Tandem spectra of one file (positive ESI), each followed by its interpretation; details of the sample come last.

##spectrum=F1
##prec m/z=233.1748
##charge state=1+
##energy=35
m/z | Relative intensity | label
57.034 | 917 | C3H5O+
59.049 | 1000 | C3H7O+
59.078 | 219 | 
145.964 | 217 | 
146.947 | 227 | 
199.158 | 275 | 
-> Ion formula probably C12H25O4+. Estimated probability 0.90. Eluted at 1303 s.
Possible structures (probability): Tetrapropylene glycol, CC(O)COC(C)COC(C)COC(C)CO as [M+H-H2O]+: 0.16; 3-[3-(3-prop-2-enoxypropoxy)propoxy]propan-1-ol, C=CCOCCCOCCCOCCCO as [M+H]+: 0.04; something else: 0.80

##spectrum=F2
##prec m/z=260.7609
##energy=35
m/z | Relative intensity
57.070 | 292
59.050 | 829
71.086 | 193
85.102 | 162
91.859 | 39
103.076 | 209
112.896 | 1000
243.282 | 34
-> Unassigned. The spectrum may be mixed. Eluted at 1304 s.

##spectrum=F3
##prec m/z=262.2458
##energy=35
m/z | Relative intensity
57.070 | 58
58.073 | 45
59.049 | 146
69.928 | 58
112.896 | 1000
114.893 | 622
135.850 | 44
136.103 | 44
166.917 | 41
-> The ion is C15H33O3+. The selected precursor is its M+1 isotope peak. The spectrum may be mixed. Eluted at 1304 s.

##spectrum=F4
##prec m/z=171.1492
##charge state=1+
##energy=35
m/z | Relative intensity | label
55.055 | 319 | C4H7+
72.045 | 1000 | C3H6NO+
73.911 | 176 | 
80.017 | 150 | 
83.086 | 209 | C6H11+
89.071 | 441 | C3H9N2O+
94.930 | 216 | 
96.922 | 216 | 
99.002 | 174 | 
109.024 | 177 | 
112.896 | 393 | 
171.150 | 479 | precursor
-> Tentatively 3-Cyclohexyl-1,1-dimethylurea, CN(C)C(=O)NC1CCCCC1 (C9H18N2O, [M+H]+). A better scan would help confirm this. Estimated probability 0.51. Eluted at 1304 s.
Possible structures for C9H18N2O [M+H]+ (probability): 3-Cyclohexyl-1,1-dimethylurea, CN(C)C(=O)NC1CCCCC1: 0.51; something else: 0.49

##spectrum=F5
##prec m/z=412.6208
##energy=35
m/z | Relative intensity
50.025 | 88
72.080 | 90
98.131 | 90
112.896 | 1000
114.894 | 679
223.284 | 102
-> Reads as inorganic or metal-containing ion. A better scan would help confirm this. Estimated probability 0.78. Eluted at 1304 s.

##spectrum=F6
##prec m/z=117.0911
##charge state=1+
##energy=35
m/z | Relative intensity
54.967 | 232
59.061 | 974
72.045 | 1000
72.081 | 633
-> The ion is C6H13O2+. May be an in-source fragment. Some main peaks are unassigned, so the spectrum may be mixed. Eluted at 1304 s.

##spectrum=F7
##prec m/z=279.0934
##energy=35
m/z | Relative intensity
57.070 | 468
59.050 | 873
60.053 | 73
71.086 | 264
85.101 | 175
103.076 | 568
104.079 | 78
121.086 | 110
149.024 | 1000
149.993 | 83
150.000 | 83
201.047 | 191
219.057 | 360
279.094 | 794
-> Ion formula probably C18H16OP+. The spectrum may be mixed. Eluted at 1305 s.

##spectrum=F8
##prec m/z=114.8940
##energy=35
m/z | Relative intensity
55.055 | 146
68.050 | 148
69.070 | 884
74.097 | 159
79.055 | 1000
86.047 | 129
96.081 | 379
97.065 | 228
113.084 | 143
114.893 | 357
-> Unassigned. Eluted at 1305 s.

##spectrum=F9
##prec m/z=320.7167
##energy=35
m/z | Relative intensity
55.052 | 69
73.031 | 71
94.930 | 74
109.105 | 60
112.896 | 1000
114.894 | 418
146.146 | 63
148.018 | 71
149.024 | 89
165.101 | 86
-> Reads as inorganic or metal-containing ion. A better scan would help confirm this. Estimated probability 0.78. Eluted at 1305 s.

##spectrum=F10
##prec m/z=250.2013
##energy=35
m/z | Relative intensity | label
57.034 | 1000 | C3H5O+
59.050 | 397 | C3H7O+
95.991 | 54 | 
110.964 | 68 | 
114.893 | 74 | 
115.076 | 109 | C6H11O2+
116.891 | 66 | 
149.081 | 64 | C6H13O4+
152.129 | 69 | 
157.122 | 117 | C9H17O2+
176.876 | 101 | 
-> Ion formula probably C12H28NO4+. Estimated probability 0.67. Eluted at 1305 s.
Possible structures for C12H24O4 [M+NH4]+ (probability): C=CCOCC(C)OCC(C)OCC(C)O: 0.31; 2-[2-(2-prop-2-enoxypropoxy)propoxy]propan-1-ol, C=CCOC(C)COC(C)COC(C)CO: 0.05; something else: 0.64

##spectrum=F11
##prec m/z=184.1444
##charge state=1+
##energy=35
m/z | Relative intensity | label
51.940 | 107 | 
52.000 | 127 | 
65.065 | 98 | 
77.056 | 106 | 
84.081 | 717 | C5H10N+
96.081 | 535 | C6H10N+
125.108 | 1000 | C7H13N2+
127.053 | 102 | 
-> Ion formula probably C9H18N3O+. Estimated probability 0.82. Eluted at 1305 s.

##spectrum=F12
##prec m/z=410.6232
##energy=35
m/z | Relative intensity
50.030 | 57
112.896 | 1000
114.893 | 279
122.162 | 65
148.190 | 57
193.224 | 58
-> Reads as inorganic or metal-containing ion. Estimated probability 0.65. Eluted at 1306 s.

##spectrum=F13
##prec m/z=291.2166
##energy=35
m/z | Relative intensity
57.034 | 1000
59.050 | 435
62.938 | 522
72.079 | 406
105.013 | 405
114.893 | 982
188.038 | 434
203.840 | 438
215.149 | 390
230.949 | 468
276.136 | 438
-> Ion formula probably C15H31O5+. Some main peaks are unassigned, so the spectrum may be mixed. Eluted at 1306 s.

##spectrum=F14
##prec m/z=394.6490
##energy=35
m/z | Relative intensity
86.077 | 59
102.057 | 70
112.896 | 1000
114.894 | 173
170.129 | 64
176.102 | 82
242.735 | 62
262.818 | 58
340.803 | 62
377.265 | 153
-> Reads as inorganic or metal-containing ion. A better scan would help confirm this. Estimated probability 0.78. Eluted at 1306 s.

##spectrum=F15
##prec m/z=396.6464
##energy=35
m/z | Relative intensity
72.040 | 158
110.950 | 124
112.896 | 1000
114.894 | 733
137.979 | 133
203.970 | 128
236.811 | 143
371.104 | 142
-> Reads as inorganic or metal-containing ion. Estimated probability 0.65. Eluted at 1306 s.

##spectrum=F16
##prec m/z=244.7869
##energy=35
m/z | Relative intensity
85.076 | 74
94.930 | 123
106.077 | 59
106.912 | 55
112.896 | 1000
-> Reads as inorganic or metal-containing ion. Estimated probability 0.65. Eluted at 1306 s.

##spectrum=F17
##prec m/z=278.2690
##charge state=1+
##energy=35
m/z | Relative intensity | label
57.070 | 321 | C4H9+
59.050 | 1000 | C3H7O+
71.086 | 279 | C5H11+
85.102 | 231 | C6H13+
103.076 | 662 | C5H11O2+
121.086 | 123 | C5H13O3+
139.932 | 38 | 
149.024 | 42 | 
162.921 | 33 | 
170.108 | 35 | 
174.943 | 32 | 
219.058 | 92 | 
236.013 | 32 | 
-> [M+NH4]+ of C15H32O3; a weak lead is 1-[2-(2-methoxyethoxy)ethoxy]decane, CCCCCCCCCCOCCOCCOC or something close to it. Estimated probability 0.52. Eluted at 1308 s.
Possible structures for C15H32O3 [M+NH4]+ (probability): 1-[2-(2-methoxyethoxy)ethoxy]decane, CCCCCCCCCCOCCOCCOC: 0.52; 2-(1-decoxypropan-2-yloxy)ethanol, CCCCCCCCCCOCC(C)OCCO: 0.04; something else: 0.44

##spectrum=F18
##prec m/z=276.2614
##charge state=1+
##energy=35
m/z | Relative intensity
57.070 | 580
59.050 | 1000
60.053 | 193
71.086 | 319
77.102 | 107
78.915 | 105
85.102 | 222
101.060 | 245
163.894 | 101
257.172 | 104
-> Ion C16H35O3+, likely [M+H]+ of C16H34O3; structure open. The selected precursor is its M+1 isotope peak. Estimated probability 0.91. Eluted at 1308 s.

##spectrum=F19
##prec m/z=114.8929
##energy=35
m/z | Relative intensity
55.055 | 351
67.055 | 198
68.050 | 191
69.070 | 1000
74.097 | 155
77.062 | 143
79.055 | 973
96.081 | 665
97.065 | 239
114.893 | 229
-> No confident match or formula. Eluted at 1308 s.

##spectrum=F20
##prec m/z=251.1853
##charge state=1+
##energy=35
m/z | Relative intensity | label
57.034 | 146 | C3H5O+
59.050 | 1000 | C3H7O+
117.091 | 81 | C6H13O2+
158.126 | 58 | 
196.791 | 54 | 
-> Tentatively Tetrapropylene glycol, CC(O)COC(C)COC(C)COC(C)CO (C12H26O5, [M+H]+). Class: Organooxygen compounds. Estimated probability 0.52. Eluted at 1308 s.
Possible structures for C12H26O5 [M+H]+ (probability): Tetrapropylene glycol, CC(O)COC(C)COC(C)COC(C)CO: 0.52; CC(O)COC(C)COCC(C)OCC(C)O: 0.06; 1-[2-[2-(2-hydroxypropoxy)propoxy]propoxy]propan-2-ol, CC(O)COCC(C)OCC(C)OCC(C)O: 0.05; CC(O)COCC(C)OC(C)COCC(C)O: 0.05; 3-[3-[3-(3-hydroxypropoxy)propoxy]propoxy]propan-1-ol, OCCCOCCCOCCCOCCCO: 0.05; something else: 0.27

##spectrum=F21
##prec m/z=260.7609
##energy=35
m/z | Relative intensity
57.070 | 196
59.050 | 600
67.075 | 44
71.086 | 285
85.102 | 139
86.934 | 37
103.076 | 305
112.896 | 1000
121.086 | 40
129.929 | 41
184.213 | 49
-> Unassigned. The spectrum may be mixed. Eluted at 1308 s.

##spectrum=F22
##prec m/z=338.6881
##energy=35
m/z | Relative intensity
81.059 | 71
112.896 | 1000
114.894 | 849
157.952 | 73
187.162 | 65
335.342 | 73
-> Reads as inorganic or metal-containing ion. Estimated probability 0.65. Eluted at 1309 s.

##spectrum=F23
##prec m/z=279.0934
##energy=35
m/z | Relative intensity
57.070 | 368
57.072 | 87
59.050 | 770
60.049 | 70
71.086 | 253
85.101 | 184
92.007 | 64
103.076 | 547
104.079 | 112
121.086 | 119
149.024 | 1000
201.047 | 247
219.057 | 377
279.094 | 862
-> Ion formula probably C18H16OP+. The spectrum may be mixed. Eluted at 1309 s.

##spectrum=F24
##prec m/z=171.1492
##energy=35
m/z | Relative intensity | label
55.055 | 350 | C4H7+
72.045 | 1000 | C3H6NO+
83.086 | 341 | C6H11+
89.071 | 347 | C3H9N2O+
94.930 | 180 | 
112.896 | 406 | 
120.924 | 167 | 
171.150 | 597 | precursor
-> Tentatively 3-Cyclohexyl-1,1-dimethylurea, CN(C)C(=O)NC1CCCCC1 (C9H18N2O, [M+H]+). Estimated probability 0.60. Eluted at 1309 s.
Possible structures for C9H18N2O [M+H]+ (probability): 3-Cyclohexyl-1,1-dimethylurea, CN(C)C(=O)NC1CCCCC1: 0.60; N,N,4,4,6-pentamethyl-5,6-dihydro-1,3-oxazin-2-amine, CC1CC(C)(C)N=C(N(C)C)O1: 0.05; something else: 0.35

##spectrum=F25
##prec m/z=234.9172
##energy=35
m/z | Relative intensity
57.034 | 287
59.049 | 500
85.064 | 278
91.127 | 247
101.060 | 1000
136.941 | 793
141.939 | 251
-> Precursor loses H3PO4 to 136.941. The spectrum may be mixed. Eluted at 1310 s.

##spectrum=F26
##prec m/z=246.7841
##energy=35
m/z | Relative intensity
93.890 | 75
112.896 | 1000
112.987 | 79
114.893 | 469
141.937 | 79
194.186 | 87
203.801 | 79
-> Reads as inorganic or metal-containing ion. Estimated probability 0.65. Eluted at 1310 s.

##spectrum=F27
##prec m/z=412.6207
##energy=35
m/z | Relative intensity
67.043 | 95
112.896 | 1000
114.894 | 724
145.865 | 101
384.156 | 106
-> Reads as inorganic or metal-containing ion. Estimated probability 0.65. Eluted at 1310 s.

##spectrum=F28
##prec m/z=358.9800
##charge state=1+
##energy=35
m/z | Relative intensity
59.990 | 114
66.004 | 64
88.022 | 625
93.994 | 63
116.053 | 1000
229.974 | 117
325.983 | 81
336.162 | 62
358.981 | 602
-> Probably not a sample metabolite as such: aluminium adduct ion, AlC15H8O7S+. Estimated probability 0.62. Eluted at 1310 s.

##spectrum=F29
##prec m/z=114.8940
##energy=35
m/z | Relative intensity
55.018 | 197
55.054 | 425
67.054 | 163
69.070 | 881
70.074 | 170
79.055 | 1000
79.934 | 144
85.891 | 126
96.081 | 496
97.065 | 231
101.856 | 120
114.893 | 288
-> Not annotated. Eluted at 1310 s.

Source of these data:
Organism: Vibrio cholerae
Mass spectrometer: Thermo Fusion Orbitrap
Material: bacterial cells
Method: hilic pos
Strain: N16961 background
This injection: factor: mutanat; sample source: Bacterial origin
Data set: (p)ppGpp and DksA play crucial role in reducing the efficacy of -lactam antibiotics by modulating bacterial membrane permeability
